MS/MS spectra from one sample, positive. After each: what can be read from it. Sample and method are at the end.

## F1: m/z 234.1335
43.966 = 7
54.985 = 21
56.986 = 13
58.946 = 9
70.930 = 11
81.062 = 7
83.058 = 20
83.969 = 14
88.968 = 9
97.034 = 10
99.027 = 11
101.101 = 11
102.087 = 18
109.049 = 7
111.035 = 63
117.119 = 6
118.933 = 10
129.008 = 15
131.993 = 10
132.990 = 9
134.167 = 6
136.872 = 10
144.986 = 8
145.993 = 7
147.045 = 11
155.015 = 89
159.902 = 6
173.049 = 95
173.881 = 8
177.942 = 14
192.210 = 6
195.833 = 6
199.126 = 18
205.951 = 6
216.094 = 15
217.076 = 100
Ion formula probably C10H20NO5+. Elutes at 9.6 min.

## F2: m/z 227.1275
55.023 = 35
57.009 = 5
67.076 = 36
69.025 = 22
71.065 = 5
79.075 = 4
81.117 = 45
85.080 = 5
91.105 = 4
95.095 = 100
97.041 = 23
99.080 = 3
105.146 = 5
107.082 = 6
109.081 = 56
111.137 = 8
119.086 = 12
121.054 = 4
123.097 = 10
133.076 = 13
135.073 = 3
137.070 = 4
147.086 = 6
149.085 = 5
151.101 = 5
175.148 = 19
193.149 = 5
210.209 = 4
Ion formula probably C12H19O4+. A better scan would help confirm this. Some main peaks are unassigned, so the spectrum may be mixed. Elutes at 9.7 min.

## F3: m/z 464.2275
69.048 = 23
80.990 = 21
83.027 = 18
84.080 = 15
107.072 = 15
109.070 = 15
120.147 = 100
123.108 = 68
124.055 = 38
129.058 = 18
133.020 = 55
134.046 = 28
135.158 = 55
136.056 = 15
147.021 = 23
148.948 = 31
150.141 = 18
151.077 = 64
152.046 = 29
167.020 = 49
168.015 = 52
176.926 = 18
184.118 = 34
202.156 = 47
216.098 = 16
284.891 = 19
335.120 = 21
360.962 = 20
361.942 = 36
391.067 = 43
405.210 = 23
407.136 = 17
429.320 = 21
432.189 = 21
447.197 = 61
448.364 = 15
The ion is C24H34NO8+. A better scan would help confirm this. Some main peaks are unassigned, so the spectrum may be mixed. Elutes at 9.7 min.

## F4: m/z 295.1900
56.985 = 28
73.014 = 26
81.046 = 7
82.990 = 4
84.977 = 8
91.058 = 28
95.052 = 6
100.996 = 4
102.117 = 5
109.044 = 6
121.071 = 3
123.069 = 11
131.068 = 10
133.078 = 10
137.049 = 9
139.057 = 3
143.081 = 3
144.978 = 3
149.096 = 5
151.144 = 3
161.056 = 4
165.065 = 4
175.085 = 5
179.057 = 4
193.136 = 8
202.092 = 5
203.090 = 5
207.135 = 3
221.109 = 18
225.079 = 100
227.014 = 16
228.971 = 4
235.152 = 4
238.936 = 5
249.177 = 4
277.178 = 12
Likely siloxane background ion. A better scan would help confirm this. Elutes at 9.7 min.

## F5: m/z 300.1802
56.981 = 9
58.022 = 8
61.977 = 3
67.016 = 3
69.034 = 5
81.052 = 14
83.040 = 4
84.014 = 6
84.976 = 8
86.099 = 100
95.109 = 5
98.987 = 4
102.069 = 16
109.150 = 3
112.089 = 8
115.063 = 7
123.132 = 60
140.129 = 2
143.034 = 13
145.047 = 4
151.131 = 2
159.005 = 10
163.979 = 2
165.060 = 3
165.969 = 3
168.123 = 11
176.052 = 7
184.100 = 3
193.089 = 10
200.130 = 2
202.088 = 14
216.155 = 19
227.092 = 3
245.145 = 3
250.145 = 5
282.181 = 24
Ion formula probably C15H26NO5+. A better scan would help confirm this. Some main peaks are unassigned, so the spectrum may be mixed. Elutes at 9.7 min.

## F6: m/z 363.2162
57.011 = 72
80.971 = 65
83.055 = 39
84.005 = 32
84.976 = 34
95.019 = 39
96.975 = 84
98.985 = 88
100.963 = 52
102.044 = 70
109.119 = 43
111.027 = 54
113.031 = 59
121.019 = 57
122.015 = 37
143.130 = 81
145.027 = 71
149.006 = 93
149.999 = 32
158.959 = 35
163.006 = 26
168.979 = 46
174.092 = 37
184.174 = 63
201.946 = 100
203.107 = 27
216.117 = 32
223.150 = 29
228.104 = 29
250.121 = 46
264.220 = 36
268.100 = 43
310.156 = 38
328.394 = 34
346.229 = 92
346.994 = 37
The ion is C21H31O5+. A better scan would help confirm this. Some main peaks are unassigned, so the spectrum may be mixed. Elutes at 9.7 min.

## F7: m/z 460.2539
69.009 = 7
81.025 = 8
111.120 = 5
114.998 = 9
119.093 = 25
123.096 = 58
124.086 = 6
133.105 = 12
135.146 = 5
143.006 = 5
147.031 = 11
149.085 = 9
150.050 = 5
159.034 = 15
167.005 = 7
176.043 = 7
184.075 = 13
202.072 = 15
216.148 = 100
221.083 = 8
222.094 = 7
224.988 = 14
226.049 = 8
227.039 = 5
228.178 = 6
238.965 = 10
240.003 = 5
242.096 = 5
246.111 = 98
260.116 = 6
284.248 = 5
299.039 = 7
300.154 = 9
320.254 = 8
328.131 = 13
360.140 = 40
Ion formula probably C22H38NO9+. A better scan would help confirm this. Elutes at 9.7 min.

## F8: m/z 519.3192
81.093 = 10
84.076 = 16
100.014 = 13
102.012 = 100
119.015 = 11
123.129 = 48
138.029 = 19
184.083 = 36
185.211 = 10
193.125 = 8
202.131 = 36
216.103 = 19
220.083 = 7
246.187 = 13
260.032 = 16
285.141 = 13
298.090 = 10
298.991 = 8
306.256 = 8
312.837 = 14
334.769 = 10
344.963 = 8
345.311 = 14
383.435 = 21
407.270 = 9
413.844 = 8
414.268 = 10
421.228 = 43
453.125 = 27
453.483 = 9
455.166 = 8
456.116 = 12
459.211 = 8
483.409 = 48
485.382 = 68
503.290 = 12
Not annotated. Elutes at 9.7 min.

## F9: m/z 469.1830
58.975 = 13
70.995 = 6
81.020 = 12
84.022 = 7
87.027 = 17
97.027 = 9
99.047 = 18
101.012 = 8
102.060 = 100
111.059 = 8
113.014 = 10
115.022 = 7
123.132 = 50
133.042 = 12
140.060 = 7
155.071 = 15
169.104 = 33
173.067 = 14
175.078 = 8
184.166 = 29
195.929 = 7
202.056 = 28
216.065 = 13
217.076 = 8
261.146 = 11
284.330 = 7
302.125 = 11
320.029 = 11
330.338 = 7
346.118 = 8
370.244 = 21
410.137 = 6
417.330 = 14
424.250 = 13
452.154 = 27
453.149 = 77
The ion is C24H30NaO8+. Another ion of the same compound would help confirm this. Some main peaks are unassigned, so the spectrum may be mixed. Elutes at 9.7 min.

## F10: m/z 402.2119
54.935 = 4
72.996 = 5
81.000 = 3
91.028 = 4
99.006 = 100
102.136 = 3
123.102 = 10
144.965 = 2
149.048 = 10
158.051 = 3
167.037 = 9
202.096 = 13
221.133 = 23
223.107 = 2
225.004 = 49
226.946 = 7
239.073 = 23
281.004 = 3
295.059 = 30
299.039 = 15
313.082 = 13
Likely siloxane background ion. A better scan would help confirm this. Elutes at 9.7 min.

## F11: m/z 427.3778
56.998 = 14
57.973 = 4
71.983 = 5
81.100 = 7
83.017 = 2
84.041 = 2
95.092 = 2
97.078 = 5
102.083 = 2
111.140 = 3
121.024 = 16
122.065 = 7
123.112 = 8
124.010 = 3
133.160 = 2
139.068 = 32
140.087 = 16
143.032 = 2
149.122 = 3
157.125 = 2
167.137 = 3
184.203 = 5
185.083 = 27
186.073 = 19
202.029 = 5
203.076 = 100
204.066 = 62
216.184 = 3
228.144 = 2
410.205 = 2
The ion is C26H51O4+. A better scan would help confirm this. Some main peaks are unassigned, so the spectrum may be mixed. Elutes at 9.7 min.

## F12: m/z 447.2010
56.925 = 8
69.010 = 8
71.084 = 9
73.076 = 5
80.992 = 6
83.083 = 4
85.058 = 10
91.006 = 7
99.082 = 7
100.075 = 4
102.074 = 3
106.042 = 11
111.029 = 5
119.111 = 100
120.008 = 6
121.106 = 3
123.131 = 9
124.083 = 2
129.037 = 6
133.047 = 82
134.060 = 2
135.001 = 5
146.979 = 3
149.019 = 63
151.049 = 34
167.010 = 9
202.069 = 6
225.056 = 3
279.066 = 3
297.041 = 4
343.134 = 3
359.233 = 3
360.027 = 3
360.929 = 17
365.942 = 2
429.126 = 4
The ion is C24H31O8+. A better scan would help confirm this. Some main peaks are unassigned, so the spectrum may be mixed. Elutes at 9.7 min.

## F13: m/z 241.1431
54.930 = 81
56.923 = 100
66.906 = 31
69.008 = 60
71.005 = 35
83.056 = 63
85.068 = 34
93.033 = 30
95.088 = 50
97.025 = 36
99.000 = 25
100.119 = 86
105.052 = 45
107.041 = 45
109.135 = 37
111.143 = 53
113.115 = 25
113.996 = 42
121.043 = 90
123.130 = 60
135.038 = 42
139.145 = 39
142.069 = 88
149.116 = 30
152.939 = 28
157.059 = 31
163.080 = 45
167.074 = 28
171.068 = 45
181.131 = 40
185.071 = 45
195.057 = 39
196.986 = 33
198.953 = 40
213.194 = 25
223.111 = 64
Unknown. Elutes at 9.7 min.

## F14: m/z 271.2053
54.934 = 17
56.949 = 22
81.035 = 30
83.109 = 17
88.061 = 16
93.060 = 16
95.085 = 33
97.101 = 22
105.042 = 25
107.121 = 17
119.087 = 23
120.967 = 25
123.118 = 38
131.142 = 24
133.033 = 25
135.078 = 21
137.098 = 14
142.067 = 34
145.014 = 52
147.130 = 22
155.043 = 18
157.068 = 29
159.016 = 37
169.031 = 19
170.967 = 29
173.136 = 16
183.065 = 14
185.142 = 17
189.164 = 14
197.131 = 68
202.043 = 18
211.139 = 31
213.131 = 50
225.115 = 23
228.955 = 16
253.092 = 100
No confident match or formula. Elutes at 9.7 min.

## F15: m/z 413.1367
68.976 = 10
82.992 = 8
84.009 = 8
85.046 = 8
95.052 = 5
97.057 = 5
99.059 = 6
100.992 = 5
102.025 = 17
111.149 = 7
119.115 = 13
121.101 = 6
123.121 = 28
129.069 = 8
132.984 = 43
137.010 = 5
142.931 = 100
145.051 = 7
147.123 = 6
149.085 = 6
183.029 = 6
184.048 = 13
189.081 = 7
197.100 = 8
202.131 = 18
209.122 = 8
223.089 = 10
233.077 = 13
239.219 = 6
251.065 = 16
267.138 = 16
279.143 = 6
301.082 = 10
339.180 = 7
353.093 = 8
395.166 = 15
Unassigned. Elutes at 9.7 min.

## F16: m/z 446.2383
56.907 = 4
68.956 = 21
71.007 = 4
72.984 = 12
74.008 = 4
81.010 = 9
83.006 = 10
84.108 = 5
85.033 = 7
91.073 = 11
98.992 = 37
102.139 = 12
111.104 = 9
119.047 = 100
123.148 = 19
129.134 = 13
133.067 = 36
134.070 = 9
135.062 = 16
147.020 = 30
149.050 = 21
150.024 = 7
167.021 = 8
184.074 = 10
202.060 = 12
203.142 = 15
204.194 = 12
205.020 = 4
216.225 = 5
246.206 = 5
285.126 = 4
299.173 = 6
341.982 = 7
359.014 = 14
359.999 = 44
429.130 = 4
Ion formula probably C21H36NO9+. A better scan would help confirm this. Some main peaks are unassigned, so the spectrum may be mixed. Elutes at 9.7 min.

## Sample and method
Sample origin: Homo sapiens
Instrument: Orbitrap Eclipse
Material: plasma (NIST SRM 1950 reference material)
Method: MS/MS in quadrupole linear ion trap
Data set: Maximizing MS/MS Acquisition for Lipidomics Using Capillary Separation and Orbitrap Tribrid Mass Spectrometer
Keywords: lipidomics, nanoLC, tribrid instrument
